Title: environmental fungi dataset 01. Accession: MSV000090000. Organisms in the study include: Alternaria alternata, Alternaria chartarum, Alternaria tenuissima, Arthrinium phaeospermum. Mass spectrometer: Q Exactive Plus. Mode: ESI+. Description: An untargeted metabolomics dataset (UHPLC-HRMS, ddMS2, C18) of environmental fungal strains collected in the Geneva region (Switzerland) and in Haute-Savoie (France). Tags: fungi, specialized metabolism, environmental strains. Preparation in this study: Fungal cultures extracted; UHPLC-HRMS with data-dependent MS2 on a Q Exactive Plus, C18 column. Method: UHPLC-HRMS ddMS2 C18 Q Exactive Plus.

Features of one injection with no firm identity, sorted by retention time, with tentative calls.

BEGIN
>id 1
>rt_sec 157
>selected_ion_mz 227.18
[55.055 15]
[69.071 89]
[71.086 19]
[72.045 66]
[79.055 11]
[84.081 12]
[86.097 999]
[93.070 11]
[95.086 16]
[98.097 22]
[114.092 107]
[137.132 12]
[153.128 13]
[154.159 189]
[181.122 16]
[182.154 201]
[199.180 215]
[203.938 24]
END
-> Unassigned.

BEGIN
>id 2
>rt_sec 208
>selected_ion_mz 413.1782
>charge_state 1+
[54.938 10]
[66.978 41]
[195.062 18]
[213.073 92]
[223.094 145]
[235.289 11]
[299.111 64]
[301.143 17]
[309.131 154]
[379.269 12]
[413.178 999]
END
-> Unknown.

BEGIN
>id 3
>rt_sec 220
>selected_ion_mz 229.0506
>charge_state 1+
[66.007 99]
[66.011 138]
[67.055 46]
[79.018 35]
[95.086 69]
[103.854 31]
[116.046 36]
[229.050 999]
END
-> No annotation.
